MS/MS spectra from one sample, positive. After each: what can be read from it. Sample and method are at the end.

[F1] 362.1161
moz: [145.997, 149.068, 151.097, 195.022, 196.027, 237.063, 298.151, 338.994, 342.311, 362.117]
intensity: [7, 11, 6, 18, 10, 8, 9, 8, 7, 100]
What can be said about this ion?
Tentatively Omeprazole sulfone, COc1ccc2nc(S(=O)(=O)Cc3ncc(C)c(OC)c3C)[nH]c2c1 or a related isomer (C17H19N3O4S, [M+H]+). It comes off at 3.0 min.
Chance of each structure for C17H19N3O4S [M+H]+: Omeprazole sulfone, COc1ccc2nc(S(=O)(=O)Cc3ncc(C)c(OC)c3C)[nH]c2c1 43%; 5-hydroxyomeprazole, COc1ccc2nc([S+]([O-])Cc3ncc(CO)c(OC)c3C)[nH]c2c1 8%; other 49%
Peak assignments: 237.063 C14H9N2O2+; 298.151 C17H20N3O2+; 362.117 C17H20N3O4S+ precursor

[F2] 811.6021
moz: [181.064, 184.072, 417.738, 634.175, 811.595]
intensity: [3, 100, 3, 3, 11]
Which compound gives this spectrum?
A weak lead: PC 38:4, C46H84NO8P, [M+H]+. What was isolated is the M+1 isotope of that ion. It comes off at 4.5 min.

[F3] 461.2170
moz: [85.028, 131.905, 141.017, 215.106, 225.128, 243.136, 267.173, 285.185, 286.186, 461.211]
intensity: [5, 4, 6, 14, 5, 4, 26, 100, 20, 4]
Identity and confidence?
C25H33O8+; most likely C25H32O8 as [M+H]+. No structure assigned. It comes off at 3.6 min.
Peak assignments: 85.028 C4H5O2+; 141.017 C6H5O4+; 215.106 C14H15O2+; 225.128 C16H17O+; 243.136 C16H19O2+; 267.173 C19H23O+; 285.185 C19H25O2+; 461.211 C25H33O8+ precursor

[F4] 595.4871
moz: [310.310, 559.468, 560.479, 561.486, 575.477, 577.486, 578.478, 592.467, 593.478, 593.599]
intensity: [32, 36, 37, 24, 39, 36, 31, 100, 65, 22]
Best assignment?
Ion formula probably C36H67O6+. A better scan would help confirm this. It comes off at 5.7 min.

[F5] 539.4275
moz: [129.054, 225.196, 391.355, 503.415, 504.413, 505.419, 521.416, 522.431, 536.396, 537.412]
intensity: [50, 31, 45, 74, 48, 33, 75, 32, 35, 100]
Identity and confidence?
Ion formula probably C32H59O6+. A better scan would help confirm this. It comes off at 5.3 min.

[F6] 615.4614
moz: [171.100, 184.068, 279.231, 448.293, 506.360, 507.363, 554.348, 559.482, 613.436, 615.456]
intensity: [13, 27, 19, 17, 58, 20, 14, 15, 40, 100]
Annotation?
Ion formula probably C38H63O6+. A better scan would help confirm this. It comes off at 5.6 min.

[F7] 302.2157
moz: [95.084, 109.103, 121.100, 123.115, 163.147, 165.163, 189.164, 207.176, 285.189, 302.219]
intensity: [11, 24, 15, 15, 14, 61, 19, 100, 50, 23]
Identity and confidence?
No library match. No formula scored well. Losses from the precursor: NH3 to 285.189. It comes off at 3.7 min.

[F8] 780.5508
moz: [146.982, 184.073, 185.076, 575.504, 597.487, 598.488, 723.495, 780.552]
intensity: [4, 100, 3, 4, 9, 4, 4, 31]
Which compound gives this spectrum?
Ion formula probably C42H80NNaO8P+. It comes off at 5.4 min.
Peak assignments: 723.495 C39H73NaO8P+

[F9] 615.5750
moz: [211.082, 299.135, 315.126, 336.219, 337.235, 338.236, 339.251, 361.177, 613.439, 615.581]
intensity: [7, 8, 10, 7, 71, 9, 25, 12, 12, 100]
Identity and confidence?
Ion formula probably C38H76N2NaO2+. Another ion of the same compound would help confirm this. It comes off at 5.8 min.

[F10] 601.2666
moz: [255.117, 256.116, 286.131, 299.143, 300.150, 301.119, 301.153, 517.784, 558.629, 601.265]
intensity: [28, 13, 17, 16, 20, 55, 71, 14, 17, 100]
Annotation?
C33H37N4O7+; most likely C33H36N4O7 as [M+H]+. No structure assigned. A better scan would help confirm this. It comes off at 2.9 min.
Peak assignments: 256.116 C12H18NO5+; 286.131 C19H16N3+; 299.143 C22H19O+; 300.150 C20H18N3+; 301.153 C17H21N2O3+; 601.265 C33H37N4O7+ precursor

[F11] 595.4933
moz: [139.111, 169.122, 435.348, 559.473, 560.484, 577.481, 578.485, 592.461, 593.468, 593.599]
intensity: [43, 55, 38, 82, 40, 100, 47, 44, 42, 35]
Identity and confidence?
Ion formula probably C36H67O6+. It comes off at 5.7 min.
Peak assignments: 139.111 C9H15O+; 169.122 C10H17O2+; 435.348 C27H47O4+; 559.473 C36H63O4+; 577.481 C36H65O5+

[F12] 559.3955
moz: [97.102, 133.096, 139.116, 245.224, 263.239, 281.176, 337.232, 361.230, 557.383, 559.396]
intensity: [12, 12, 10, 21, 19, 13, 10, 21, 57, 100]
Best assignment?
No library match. Formula candidates: C29H55N2O8+ 0.14. Small ions: 133.096 C5H13N2O2+, 97.102 C7H13+. It comes off at 5.2 min.

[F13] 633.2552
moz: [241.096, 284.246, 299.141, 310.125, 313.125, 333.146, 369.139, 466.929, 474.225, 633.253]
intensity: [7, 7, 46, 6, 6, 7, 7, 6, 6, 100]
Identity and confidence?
Ion formula probably C33H37N4O9+. The call may need more than this one scan. It comes off at 3.7 min.
Peak assignments: 241.096 C14H13N2O2+; 633.253 C33H37N4O9+ precursor

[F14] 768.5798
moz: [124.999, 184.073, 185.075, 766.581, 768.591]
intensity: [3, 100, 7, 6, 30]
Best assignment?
Composition C44H83NO7P+; not identified further. It comes off at 4.9 min.

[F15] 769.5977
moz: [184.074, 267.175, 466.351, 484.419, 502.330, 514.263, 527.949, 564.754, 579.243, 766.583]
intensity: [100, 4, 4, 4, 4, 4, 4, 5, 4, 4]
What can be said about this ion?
A weak lead: PC O-36:4, C44H82NO7P, [M+H]+. What was isolated is the M+1 isotope of that ion. It comes off at 4.6 min.

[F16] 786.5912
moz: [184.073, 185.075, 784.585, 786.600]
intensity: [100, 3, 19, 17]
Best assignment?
Composition C44H85NO8P+; not identified further. A better scan would help confirm this. It comes off at 5.4 min.
Peak assignments: 184.073 C5H15NO4P+; 786.600 C44H85NO8P+ precursor

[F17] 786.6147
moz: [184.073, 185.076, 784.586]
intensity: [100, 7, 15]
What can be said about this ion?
Ion formula probably C43H85N3O7P+. A better scan would help confirm this. It comes off at 5.6 min.

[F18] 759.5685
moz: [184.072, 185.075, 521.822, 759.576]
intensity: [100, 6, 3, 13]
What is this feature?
Probably PC 34:2, C42H80NO8P, as [M+H]+. What was isolated is the M+1 isotope of that ion. It comes off at 4.5 min.

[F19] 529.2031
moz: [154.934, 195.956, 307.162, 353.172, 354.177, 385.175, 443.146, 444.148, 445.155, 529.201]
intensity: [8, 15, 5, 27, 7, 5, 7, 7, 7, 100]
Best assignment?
Ion formula probably C26H34NaO10+. It comes off at 3.6 min.

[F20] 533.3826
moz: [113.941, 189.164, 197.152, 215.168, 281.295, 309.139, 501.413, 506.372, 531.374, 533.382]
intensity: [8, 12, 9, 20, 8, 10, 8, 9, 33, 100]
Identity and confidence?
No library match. No formula scored well. Losses from the precursor: HCN to 506.372. It comes off at 5.1 min.

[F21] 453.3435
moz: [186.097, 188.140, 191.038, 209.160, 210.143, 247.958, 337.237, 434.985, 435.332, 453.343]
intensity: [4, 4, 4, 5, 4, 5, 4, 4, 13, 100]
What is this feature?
Composition C24H45N4O4+; not identified further. A better scan would help confirm this. It comes off at 2.7 min.

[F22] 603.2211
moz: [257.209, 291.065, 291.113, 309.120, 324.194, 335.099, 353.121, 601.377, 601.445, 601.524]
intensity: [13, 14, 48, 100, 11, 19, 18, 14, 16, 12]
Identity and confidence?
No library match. Formula candidates: C34H35O10+ 0.24; C32H36NaO10+ 0.08. It comes off at 5.8 min.

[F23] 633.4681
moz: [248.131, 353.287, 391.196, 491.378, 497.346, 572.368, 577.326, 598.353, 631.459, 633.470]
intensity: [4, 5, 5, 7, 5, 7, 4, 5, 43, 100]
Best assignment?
Ion formula probably C36H66NaO7+. A better scan would help confirm this. It comes off at 5.5 min.

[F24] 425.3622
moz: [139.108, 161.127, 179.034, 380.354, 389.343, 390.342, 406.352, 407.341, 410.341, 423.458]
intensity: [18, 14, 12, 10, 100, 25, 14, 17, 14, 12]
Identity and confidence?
Ion formula probably C26H49O4+. It comes off at 5.0 min.

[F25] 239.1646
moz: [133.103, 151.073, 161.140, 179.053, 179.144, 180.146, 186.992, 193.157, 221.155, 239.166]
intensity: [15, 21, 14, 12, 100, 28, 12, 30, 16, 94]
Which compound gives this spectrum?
C14H23O3+; most likely C14H22O3 as [M+H]+. No structure assigned. It comes off at 4.4 min.
Peak assignments: 179.144 C12H19O+; 193.157 C13H21O+; 239.166 C14H23O3+ precursor

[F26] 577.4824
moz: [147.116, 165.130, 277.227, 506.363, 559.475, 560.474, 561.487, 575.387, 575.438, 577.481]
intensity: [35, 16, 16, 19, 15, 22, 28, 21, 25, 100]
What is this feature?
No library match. No formula scored well. It comes off at 5.5 min.

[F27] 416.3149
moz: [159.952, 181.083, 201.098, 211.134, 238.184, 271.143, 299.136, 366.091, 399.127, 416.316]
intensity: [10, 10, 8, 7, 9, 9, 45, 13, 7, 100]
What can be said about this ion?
Ion formula probably C26H42NO3+. A better scan would help confirm this. It comes off at 3.0 min.

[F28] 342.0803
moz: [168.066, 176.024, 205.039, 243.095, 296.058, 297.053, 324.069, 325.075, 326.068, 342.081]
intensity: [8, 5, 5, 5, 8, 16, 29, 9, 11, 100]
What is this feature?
Likely alpha-Hydroxymidazolam, OCc1ncc2n1-c1ccc(Cl)cc1C(c1ccccc1F)=NC2 (C18H13ClFN3O, [M+H]+). It comes off at 3.0 min.

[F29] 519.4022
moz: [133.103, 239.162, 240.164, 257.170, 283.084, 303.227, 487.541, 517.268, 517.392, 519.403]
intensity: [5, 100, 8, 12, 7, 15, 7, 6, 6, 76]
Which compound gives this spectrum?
Ion formula probably C32H55O5+. A better scan would help confirm this. It comes off at 5.8 min.
Peak assignments: 239.162 C14H23O3+; 519.403 C32H55O5+ precursor

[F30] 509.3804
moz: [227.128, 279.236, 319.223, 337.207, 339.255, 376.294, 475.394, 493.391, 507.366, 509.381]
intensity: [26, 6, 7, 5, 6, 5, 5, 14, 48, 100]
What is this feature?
Composition C30H53O6+; not identified further. A better scan would help confirm this. It comes off at 5.1 min.

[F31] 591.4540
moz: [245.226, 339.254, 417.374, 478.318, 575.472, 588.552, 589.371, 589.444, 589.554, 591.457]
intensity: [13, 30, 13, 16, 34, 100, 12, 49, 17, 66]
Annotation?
Ion formula probably C34H64NaO6+. Another ion of the same compound would help confirm this. It comes off at 5.6 min.

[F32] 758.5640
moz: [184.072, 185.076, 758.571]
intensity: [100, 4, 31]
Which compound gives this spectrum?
Probably PC 34:2, C42H80NO8P, as [M+H]+. A better scan would help confirm this. It comes off at 5.0 min.
Peak assignments: 184.072 C5H15NO4P+; 758.571 C42H81NO8P+ precursor

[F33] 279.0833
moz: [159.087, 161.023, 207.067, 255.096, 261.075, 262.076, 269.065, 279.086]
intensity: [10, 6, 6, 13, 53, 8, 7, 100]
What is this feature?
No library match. Formula candidates: C14H15O6+ 0.41. It comes off at 2.7 min.

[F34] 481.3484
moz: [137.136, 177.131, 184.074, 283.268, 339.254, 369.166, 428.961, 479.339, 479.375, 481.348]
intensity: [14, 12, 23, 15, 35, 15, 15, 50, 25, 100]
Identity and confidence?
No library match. No formula scored well. It comes off at 5.0 min.

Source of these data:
Species: Homo sapiens
Acquired on: maXis
Project: DrugMetabolism
Keywords: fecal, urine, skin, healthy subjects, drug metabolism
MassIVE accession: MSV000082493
